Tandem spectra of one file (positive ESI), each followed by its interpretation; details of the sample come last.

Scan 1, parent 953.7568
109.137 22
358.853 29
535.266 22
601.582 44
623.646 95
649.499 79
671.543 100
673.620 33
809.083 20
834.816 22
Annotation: Ion formula C61H102NaO6+; adduct and structure open. Another ion of the same compound would help confirm this. It comes off at 40.9 min.

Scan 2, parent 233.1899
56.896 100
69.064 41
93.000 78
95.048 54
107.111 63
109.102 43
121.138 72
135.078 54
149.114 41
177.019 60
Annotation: Tentative composition C16H25O+. Some main peaks are unassigned, so the spectrum may be mixed. It comes off at 40.9 min.

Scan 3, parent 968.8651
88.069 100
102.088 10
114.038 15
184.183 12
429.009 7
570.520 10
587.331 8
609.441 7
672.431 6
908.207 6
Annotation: Tentative composition C62H114NO6+. Some main peaks are unassigned, so the spectrum may be mixed. It comes off at 41.0 min.

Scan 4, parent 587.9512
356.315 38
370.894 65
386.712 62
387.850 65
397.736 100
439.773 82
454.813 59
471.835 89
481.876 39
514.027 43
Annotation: Likely inorganic or metal-containing ion. (p = 0.65). It comes off at 40.9 min.

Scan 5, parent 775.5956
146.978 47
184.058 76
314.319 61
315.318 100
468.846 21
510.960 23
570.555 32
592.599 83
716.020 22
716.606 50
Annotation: Tentative composition C42H84N2O8P+. It comes off at 40.9 min.

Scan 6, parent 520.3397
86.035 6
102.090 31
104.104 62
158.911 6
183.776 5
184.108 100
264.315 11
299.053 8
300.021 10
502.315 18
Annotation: Tentative composition C26H51NO7P+. It comes off at 40.9 min.

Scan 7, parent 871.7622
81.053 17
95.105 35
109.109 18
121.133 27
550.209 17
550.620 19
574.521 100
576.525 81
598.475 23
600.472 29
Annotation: Not annotated. It comes off at 41.0 min.

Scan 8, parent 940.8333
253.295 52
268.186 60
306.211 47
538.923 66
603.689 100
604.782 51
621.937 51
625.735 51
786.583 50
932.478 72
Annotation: Tentative composition C60H110NO6+. It comes off at 41.0 min.

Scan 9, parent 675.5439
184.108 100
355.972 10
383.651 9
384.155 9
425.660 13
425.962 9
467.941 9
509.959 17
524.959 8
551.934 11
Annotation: Tentative composition C37H76N2O6P+. (p = 0.58). It comes off at 40.9 min.

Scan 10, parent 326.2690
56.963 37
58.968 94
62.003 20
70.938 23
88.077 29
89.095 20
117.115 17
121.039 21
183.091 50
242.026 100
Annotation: Tentative composition C19H36NO3+. Some main peaks are unassigned, so the spectrum may be mixed. It comes off at 41.0 min.

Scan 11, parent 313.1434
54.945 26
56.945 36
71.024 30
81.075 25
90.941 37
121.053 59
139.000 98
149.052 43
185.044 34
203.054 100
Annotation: No annotation. It comes off at 41.0 min.

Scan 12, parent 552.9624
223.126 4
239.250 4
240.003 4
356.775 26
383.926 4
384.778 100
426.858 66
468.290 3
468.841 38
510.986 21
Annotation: Likely inorganic or metal-containing ion. (p = 0.65). It comes off at 40.9 min.

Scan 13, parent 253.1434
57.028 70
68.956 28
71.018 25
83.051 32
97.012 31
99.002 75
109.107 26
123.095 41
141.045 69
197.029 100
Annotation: Unassigned. It comes off at 41.0 min.

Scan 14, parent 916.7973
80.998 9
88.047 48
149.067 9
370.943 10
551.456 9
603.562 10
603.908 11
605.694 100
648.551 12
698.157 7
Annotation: Tentatively CCCCCCCCCCCCCCCCCCCCCC(=O)OCC1OC(OC2CCC3(C)C(=CCC4C3CCC3(C)C(C(C)CCC(CC)C(C)C)CCC43)C2)C(O)C(O)C1O or a related isomer (C57H102O7, [M+NH4]+). (p = 0.57). It comes off at 41.0 min.
Fragment ions: m/z 605.694 C43H89+

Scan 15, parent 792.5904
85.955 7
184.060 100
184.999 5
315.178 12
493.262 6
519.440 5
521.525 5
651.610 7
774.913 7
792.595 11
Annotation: A weak lead: PC 38:4, C46H84NO8P, [M+H-H2O]+. (p = 0.57). It comes off at 40.9 min.
Fragment ions: m/z 184.060 C8H10NO4+; m/z 184.999 C7H6O4P+; m/z 519.440 C33H59O4+; m/z 792.595 precursor

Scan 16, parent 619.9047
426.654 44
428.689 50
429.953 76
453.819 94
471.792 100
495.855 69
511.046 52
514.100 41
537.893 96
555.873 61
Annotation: Likely inorganic or metal-containing ion. (p = 0.65). It comes off at 40.9 min.

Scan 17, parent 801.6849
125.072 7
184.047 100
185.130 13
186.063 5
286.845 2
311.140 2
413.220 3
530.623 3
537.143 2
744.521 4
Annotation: Tentative composition C46H94N2O6P+. It comes off at 40.9 min.

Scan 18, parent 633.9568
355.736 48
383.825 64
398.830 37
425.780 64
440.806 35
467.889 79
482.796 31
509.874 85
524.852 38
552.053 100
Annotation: Likely inorganic or metal-containing ion. (p = 0.65). It comes off at 41.0 min.

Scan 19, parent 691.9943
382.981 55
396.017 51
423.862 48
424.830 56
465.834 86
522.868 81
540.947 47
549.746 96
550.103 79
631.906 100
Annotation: Likely inorganic or metal-containing ion. (p = 0.65). It comes off at 40.9 min.

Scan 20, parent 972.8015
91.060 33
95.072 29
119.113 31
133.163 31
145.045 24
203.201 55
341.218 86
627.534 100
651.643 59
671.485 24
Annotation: Ion formula C63H106NO6+; adduct and structure open. It comes off at 40.9 min.

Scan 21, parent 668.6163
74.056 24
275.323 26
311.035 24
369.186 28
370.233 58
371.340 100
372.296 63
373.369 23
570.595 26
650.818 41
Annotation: No confident match or formula. It comes off at 40.9 min.

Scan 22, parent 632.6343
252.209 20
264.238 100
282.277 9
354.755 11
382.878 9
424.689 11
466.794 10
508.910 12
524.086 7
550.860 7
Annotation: Tentative composition C42H82NO2+. A better scan would help confirm this. Some main peaks are unassigned, so the spectrum may be mixed. It comes off at 40.9 min.

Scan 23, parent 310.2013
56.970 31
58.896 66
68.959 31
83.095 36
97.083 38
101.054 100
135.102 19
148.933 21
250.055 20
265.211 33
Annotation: Tentative composition C17H28NO4+. Some main peaks are unassigned, so the spectrum may be mixed. It comes off at 41.0 min.

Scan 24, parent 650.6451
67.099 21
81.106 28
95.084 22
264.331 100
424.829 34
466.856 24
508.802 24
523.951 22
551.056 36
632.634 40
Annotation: Tentative composition C42H84NO3+. Some main peaks are unassigned, so the spectrum may be mixed. It comes off at 40.9 min.

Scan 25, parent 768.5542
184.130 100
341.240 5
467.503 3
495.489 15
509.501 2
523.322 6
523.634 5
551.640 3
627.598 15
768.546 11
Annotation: Tentative composition C43H79NO8P+. Some main peaks are unassigned, so the spectrum may be mixed. It comes off at 40.9 min.

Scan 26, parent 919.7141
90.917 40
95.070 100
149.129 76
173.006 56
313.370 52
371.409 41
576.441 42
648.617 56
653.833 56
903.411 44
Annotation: Tentative composition C57H100KO6+. Another ion of the same compound would help confirm this. Some main peaks are unassigned, so the spectrum may be mixed. It comes off at 40.9 min.

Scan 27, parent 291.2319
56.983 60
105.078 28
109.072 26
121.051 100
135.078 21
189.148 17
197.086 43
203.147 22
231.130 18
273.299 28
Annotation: Tentative composition C19H31O2+. Some main peaks are unassigned, so the spectrum may be mixed. It comes off at 41.0 min.

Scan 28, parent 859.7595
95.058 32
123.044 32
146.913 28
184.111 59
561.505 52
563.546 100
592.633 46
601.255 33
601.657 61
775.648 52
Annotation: Tentative composition C54H100NO6+. The selected precursor is its M+1 isotope peak. It comes off at 40.9 min.

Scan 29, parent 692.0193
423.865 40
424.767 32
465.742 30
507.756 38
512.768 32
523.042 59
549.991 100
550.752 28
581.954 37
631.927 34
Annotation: Likely inorganic or metal-containing ion. (p = 0.65). It comes off at 41.0 min.

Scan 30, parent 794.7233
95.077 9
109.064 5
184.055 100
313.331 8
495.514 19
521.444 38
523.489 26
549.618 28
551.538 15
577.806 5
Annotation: Tentative composition C49H96NO6+. It comes off at 40.9 min.

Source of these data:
Source: Homo sapiens
Instrument: Orbitrap Eclipse
Study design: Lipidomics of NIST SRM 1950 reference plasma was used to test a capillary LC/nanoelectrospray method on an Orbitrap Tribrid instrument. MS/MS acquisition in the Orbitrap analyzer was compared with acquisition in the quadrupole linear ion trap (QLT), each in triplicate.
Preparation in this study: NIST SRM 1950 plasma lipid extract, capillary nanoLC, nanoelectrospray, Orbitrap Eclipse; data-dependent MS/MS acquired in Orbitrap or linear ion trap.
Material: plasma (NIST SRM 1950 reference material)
Method: MS/MS in quadrupole linear ion trap
Project: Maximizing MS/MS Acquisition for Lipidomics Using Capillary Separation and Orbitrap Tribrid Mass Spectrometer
